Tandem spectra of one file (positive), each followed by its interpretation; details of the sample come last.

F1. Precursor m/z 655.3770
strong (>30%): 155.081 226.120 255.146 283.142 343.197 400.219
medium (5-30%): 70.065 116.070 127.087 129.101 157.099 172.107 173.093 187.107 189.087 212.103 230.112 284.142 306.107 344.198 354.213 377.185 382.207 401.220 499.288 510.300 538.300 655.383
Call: Best ion formula, uncertain: C29H51N8O9+. Confidence 0.66. Retention 208 s.
Assigned peaks: 70.065 C4H8N+; 116.070 C5H10NO2+; 127.087 C6H11N2O+; 155.081 C7H11N2O2+; 172.107 C7H14N3O2+; 212.103 C9H14N3O3+; 226.120 C12H18O4+•; 230.112 C7H14N6O3+•; 255.146 C11H19N4O3+; 283.142 C13H15N8+; 284.142 C18H20O3+•; 400.219 C17H30N5O6+; 499.288 C22H39N6O7+; 655.383 precursor

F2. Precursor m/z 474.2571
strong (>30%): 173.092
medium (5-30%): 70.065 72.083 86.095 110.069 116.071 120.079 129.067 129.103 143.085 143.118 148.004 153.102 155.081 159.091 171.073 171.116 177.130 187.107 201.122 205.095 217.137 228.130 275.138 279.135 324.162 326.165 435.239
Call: C20H36N5O8+; most likely C20H35N5O8 as [M+H]+. No structure assigned. A better scan would help confirm this. Confidence 0.86. Retention 206 s.
Assigned peaks: 70.065 C4H8N+; 116.071 C5H10NO2+; 129.103 C6H13N2O+; 143.085 C11H11+; 143.118 C7H15N2O+; 153.102 C8H13N2O+; 155.081 C7H11N2O2+; 159.091 C10H11N2+; 173.092 C7H13N2O3+; 187.107 C8H15N2O3+; 228.130 C5H18N5O5+; 279.135 C14H19N2O4+

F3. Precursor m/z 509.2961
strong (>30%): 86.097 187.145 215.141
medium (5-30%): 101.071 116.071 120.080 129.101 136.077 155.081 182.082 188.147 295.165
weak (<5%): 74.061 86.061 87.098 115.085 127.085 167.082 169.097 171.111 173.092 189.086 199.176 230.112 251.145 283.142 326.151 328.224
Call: C25H41N4O7+; most likely C25H40N4O7 as [M+H]+. No structure assigned. A better scan would help confirm this. Confidence 0.81. Retention 217 s.
Assigned peaks: 86.097 C5H12N+; 101.071 C4H9N2O+; 116.071 C5H10NO2+; 120.080 C8H10N+; 155.081 C7H11N2O2+; 169.097 C8H13N2O2+; 173.092 C7H13N2O3+; 187.145 C9H19N2O2+; 295.165 C15H23N2O4+; 328.224 C16H30N3O4+

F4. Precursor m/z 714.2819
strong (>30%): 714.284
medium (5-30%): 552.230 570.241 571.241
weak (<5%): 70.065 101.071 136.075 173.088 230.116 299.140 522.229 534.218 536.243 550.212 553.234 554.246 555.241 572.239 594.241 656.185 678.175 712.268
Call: Neutral losses: C6H10O5 to 552.230, C6H12O6 to 534.218. Fragments with one fitting formula: 70.065 C4H8N+. Retention 263 s.

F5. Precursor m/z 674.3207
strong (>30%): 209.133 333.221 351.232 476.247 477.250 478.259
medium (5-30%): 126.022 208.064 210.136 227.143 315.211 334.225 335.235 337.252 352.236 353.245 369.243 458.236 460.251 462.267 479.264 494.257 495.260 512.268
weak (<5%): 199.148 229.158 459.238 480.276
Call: Best ion formula, uncertain: C32H52NO12S+. Confidence 0.59. Retention 256 s.
Assigned peaks: 126.022 C2H8NO3S+; 199.148 C15H19+; 208.064 C7H14NO4S+; 209.133 C16H17+; 227.143 C16H19O+; 315.211 C24H27+; 333.221 C24H29O+; 337.252 C24H33O+; 351.232 C24H31O2+; 369.243 C24H33O3+; 460.251 C26H38NO4S+; 462.267 C26H40NO4S+; 476.247 C26H38NO5S+; 478.259 C29H36NO5+; 494.257 C26H40NO6S+; 512.268 C26H42NO7S+
Ranked candidates for C32H51NO12S [M+H]+: 0.08 CC(CCC(=O)NCCS(=O)(=O)O)C1CCC2C3C(O)CC4=CC(=O)CCC4(C)C3CC(OC3OC(CO)C(O)C(O)C3O)C12C (in silico); 0.04 CC(CCC(=O)NCCS(=O)(=O)O)C1CCC2C3C(OC4OC(CO)C(O)C(O)C4O)CC4=CC(=O)CCC4(C)C3CC(O)C12C (in silico); 0.88 something else

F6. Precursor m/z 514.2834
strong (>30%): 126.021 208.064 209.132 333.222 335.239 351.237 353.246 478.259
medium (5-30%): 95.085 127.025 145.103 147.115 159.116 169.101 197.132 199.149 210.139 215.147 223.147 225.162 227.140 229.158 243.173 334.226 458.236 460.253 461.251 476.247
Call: Tentatively CC(CCC(=O)NCCS(=O)(=O)O)C1CCC2C3C(O)CC4CC(=O)CCC4(C)C3CC(O)C12C or a related isomer (C26H43NO7S, [M+H]+). Retention 264 s.

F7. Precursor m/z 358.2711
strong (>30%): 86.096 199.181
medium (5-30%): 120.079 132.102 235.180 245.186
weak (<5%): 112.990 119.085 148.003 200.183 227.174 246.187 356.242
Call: C18H36N3O4+; most likely C18H35N3O4 as [M+H]+. No structure assigned. Confidence 0.97. Retention 232 s.
Assigned peaks: 86.096 C5H12N+; 119.085 C9H11+; 132.102 C6H14NO2+; 199.181 C11H23N2O+; 245.186 C12H25N2O3+
Ranked candidates for C18H35N3O4 [M+H]+: 0.15 Leu-leu-leu, CC(C)CC(N)C(=O)NC(CC(C)C)C(=O)NC(CC(C)C)C(=O)O; 0.04 Ile-Ile-Ile, CCC(C)C(N)C(=O)NC(C(=O)NC(C(=O)O)C(C)CC)C(C)CC; 0.81 something else

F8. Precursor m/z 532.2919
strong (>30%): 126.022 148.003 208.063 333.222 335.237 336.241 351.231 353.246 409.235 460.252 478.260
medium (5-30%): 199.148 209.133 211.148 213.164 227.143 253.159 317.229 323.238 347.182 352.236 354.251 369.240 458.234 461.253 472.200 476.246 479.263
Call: C26H46NO8S+; most likely C26H45NO8S as [M+H]+. No structure assigned. Likely class: Steroids and steroid derivatives. Confidence 0.71. Retention 265 s.
Assigned peaks: 126.022 C2H8NO3S+; 199.148 C15H19+; 208.063 C7H14NO4S+; 209.133 C16H17+; 211.148 C16H19+; 213.164 C16H21+; 227.143 C16H19O+; 253.159 C18H21O+; 317.229 C21H33S+; 323.238 C23H31O+; 333.222 C24H29O+; 335.237 C24H31O+; 351.231 C24H31O2+; 460.252 C26H38NO4S+; 478.260 C26H40NO5S+
Ranked candidates for C26H45NO8S [M+H]+: 0.09 CC(CCC(=O)NCCS(=O)(=O)O)C1CCC2C3C(O)CC4C(O)C(O)CCC4(C)C3CC(O)C12C; 0.06 CC(CCC(=O)NCCS(=O)(=O)O)C1CCC2(O)C3C(O)CC4CC(O)CC(O)C4(C)C3CCC12C; 0.04 CC(CCC(=O)NCCS(=O)(=O)O)C1CCC2C3C(O)C(O)C4CC(O)CCC4(C)C3CC(O)C12C (in silico); 0.81 something else

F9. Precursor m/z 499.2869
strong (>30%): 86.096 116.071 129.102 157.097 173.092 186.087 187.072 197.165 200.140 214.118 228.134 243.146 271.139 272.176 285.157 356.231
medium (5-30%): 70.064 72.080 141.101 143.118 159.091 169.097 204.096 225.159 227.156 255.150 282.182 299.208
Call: C22H39N6O7+; most likely C22H38N6O7 as [M+H]+. No structure assigned. A better scan would help confirm this. Confidence 0.81. Retention 204 s.
Assigned peaks: 70.064 C4H8N+; 72.080 C4H10N+; 86.096 C5H12N+; 116.071 C5H10NO2+; 129.102 C6H13N2O+; 143.118 C7H15N2O+; 157.097 C7H13N2O2+; 159.091 C10H11N2+; 169.097 C8H13N2O2+; 173.092 C7H13N2O3+; 186.087 C7H12N3O3+; 197.165 C11H21N2O+; 200.140 C9H18N3O2+; 214.118 C9H16N3O3+; 225.159 C12H21N2O2+; 228.134 C10H18N3O3+; 243.146 C10H19N4O3+; 255.150 C16H19N2O+; 271.139 C11H19N4O4+; 272.176 C16H22N3O+; 282.182 C14H24N3O3+; 299.208 C14H27N4O3+

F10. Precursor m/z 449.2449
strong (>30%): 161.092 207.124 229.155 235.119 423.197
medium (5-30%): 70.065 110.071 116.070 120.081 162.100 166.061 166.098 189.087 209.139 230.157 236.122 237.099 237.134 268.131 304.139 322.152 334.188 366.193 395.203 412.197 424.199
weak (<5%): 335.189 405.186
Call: Reads as magnesium adduct ion (MgC17H37N4O8+). Confidence 0.81. Retention 235 s.

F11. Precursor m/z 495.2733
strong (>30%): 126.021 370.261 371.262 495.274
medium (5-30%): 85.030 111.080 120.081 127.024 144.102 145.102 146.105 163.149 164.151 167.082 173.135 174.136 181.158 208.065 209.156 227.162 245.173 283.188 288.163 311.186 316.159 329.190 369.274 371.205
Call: C22H43N2O8S+; most likely C22H42N2O8S as [M+H]+. No structure assigned. Retention 253 s.

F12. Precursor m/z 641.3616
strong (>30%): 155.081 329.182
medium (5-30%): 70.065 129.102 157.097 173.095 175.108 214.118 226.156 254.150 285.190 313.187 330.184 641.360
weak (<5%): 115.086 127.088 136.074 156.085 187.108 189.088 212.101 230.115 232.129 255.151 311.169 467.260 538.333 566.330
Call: Tentatively CC(C)C(NC(=O)CN)C(=O)NCC(=O)NC(C(=O)N1CCCC1C(=O)NCC(=O)NC(C(=O)NCC(=O)O)C(C)C)C(C)C or a related isomer (C28H48N8O9, [M+H]+). Likely class: Polypeptides. Confidence 0.59. Retention 210 s.
Assigned peaks: 70.065 C4H8N+; 129.102 C6H13N2O+; 155.081 C7H11N2O2+; 157.097 C7H13N2O2+; 175.108 C7H15N2O3+; 214.118 C9H16N3O3+; 226.156 C11H20N3O2+; 254.150 C12H20N3O3+; 285.190 C11H23N7O2+•; 566.330 C26H44N7O7+; 641.360 precursor
Ranked candidates for C28H48N8O9 [M+H]+: 0.59 CC(C)C(NC(=O)CN)C(=O)NCC(=O)NC(C(=O)N1CCCC1C(=O)NCC(=O)NC(C(=O)NCC(=O)O)C(C)C)C(C)C; 0.41 something else

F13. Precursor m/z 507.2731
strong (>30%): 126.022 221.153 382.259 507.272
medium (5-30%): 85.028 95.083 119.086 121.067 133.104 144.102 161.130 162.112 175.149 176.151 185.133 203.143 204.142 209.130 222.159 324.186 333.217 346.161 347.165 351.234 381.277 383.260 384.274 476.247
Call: Best ion formula, uncertain: C23H43N2O8S+. Confidence 0.54. Retention 261 s.
Assigned peaks: 85.028 C4H5O2+; 119.086 C9H11+; 126.022 C2H8NO3S+; 133.104 C7H17S+; 144.102 C7H14NO2+; 162.112 C7H16NO3+; 185.133 C14H17+; 203.143 C14H19O+; 204.142 C10H22NOS+; 221.153 C14H21O2+; 382.259 C21H36NO5+; 384.274 C21H38NO5+; 507.272 precursor
Ranked candidates for C23H42N2O8S [M+H]+: 0.19 C[N+](C)(C)CC(CC(=O)[O-])OC(=O)CCCCCCCC=CCCCC(=O)NCCS(=O)(=O)O (in silico); 0.81 something else

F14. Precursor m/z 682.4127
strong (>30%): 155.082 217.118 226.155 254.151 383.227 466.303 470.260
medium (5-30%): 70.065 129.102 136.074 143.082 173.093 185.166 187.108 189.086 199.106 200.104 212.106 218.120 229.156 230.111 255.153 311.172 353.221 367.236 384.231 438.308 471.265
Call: Best ion formula, uncertain: C32H56N7O9+. Confidence 0.58. Retention 222 s.
Assigned peaks: 70.065 C4H8N+; 129.102 C6H13N2O+; 143.082 C6H11N2O2+; 155.082 C7H11N2O2+; 173.093 C7H13N2O3+; 187.108 C8H15N2O3+; 189.086 C7H13N2O4+; 200.104 C8H14N3O3+; 212.106 C12H12N4+•; 217.118 C9H17N2O4+; 226.155 C11H20N3O2+; 230.111 C7H14N6O3+•; 254.151 C12H20N3O3+; 311.172 C14H23N4O4+; 438.308 C22H40N5O4+; 470.260 C21H36N5O7+

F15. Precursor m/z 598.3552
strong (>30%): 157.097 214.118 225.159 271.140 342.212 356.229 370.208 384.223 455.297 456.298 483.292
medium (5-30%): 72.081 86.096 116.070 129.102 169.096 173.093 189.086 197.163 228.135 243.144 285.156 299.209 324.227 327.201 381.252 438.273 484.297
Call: C27H48N7O8+; most likely C27H47N7O8 as [M+H]+. No structure assigned. Likely class: Polypeptides. Confidence 0.80. Retention 218 s.
Assigned peaks: 72.081 C4H10N+; 86.096 C5H12N+; 116.070 C5H10NO2+; 129.102 C6H13N2O+; 157.097 C7H13N2O2+; 173.093 C7H13N2O3+; 189.086 C7H13N2O4+; 214.118 C9H16N3O3+; 225.159 C12H21N2O2+; 228.135 C10H18N3O3+; 243.144 C8H17N7O2+•; 285.156 C12H21N4O4+; 324.227 C17H30N3O3+; 327.201 C14H31O8+; 370.208 C16H28N5O5+; 381.252 C21H35NO5+•; 384.223 C17H30N5O5+; 455.297 C21H39N6O5+; 483.292 C22H39N6O6+

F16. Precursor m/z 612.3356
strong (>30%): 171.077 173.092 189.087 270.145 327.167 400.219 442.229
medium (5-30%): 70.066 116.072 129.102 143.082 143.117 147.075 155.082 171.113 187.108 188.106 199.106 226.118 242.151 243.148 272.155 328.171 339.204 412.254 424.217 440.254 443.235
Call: Best ion formula, uncertain: C27H46N7O9+. Confidence 0.69. Retention 207 s.
Assigned peaks: 70.066 C4H8N+; 129.102 C6H13N2O+; 143.082 C6H11N2O2+; 155.082 C7H11N2O2+; 171.077 C7H11N2O3+; 171.113 C8H15N2O2+; 173.092 C7H13N2O3+; 187.108 C8H15N2O3+; 188.106 C10H12N4+•; 189.087 C7H13N2O4+; 199.106 C7H13N5O2+•; 226.118 C10H16N3O3+; 242.151 C11H20N3O3+; 243.148 C13H17N5+•; 270.145 C12H20N3O4+; 327.167 C14H23N4O5+; 400.219 C17H30N5O6+; 424.217 C19H30N5O6+; 440.254 C25H34N3O4+; 442.229 C19H32N5O7+

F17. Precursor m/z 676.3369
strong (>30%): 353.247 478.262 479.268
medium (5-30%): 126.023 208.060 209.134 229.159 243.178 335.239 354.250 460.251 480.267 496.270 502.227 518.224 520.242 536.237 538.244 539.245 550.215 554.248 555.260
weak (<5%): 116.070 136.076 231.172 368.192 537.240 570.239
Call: C32H54NO12S+; most likely C32H53NO12S as [M+H]+. No structure assigned. Likely class: Steroids and steroid derivatives. Confidence 0.87. Retention 264 s.
Assigned peaks: 116.070 C5H10NO2+; 126.023 C2H8NO3S+; 136.076 C8H10NO+; 208.060 C10H10NO4+; 229.159 C16H21O+; 243.178 C14H27OS+; 335.239 C21H35OS+; 353.247 C24H33O2+; 368.192 C15H30NO9+; 478.262 C26H40NO5S+; 496.270 C29H38NO6+; 502.227 C23H36NO11+; 520.242 C20H42NO12S+; 555.260 C28H43O9S+
Ranked candidates for C32H53NO12S [M+H]+: 0.07 CC(CCC(=O)NCCS(=O)(=O)O)C1CCC2C3C(O)CC4CC(=O)CCC4(C)C3CC(OC3OC(CO)C(O)C(O)C3O)C12C (in silico); 0.03 CC(CCC(=O)NCCS(=O)(=O)O)C1CCC2C3C(OC4OC(CO)C(O)C(O)C4O)CC4CC(=O)CCC4(C)C3CC(O)C12C (in silico); 0.90 something else

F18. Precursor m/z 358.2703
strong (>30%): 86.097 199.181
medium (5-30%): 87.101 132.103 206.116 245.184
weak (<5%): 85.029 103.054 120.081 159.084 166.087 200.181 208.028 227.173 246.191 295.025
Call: Tentatively Leu-Leu-Ile, CCC(C)C(NC(=O)C(CC(C)C)NC(=O)C(N)CC(C)C)C(=O)O or a related isomer (C18H35N3O4, [M+H]+). A better scan would help confirm this. Confidence 0.50. Retention 238 s.
Assigned peaks: 86.097 C5H12N+; 132.103 C6H14NO2+; 199.181 C11H23N2O+
Ranked candidates for C18H35N3O4 [M+H]+: 0.12 Leu-leu-leu, CC(C)CC(N)C(=O)NC(CC(C)C)C(=O)NC(CC(C)C)C(=O)O; 0.03 Leu-Leu-Ile, CCC(C)C(NC(=O)C(CC(C)C)NC(=O)C(N)CC(C)C)C(=O)O; 0.03 Ile-Ile-Ile, CCC(C)C(N)C(=O)NC(C(=O)NC(C(=O)O)C(C)CC)C(C)CC; 0.82 something else

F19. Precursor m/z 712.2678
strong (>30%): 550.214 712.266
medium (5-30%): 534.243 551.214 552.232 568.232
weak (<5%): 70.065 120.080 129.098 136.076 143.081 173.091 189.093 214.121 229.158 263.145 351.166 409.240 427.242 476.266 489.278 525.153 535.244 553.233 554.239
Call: Neutral losses: C6H10O5 to 550.214. Fragments with one fitting formula: 136.076 C8H10NO+, 70.065 C4H8N+. Retention 258 s.

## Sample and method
Sample origin: Acinonyx jubatus
MS platform: maXis
Preparation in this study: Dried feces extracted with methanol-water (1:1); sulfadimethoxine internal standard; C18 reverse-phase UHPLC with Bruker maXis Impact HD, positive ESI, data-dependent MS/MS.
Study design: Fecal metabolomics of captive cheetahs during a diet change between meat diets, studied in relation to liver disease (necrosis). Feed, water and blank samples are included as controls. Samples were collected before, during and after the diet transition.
Run details: method: C18 positive ESI maXis; material: feces; health: healthy; treatment: diet change to new meat diet; time: Pre-transition
Data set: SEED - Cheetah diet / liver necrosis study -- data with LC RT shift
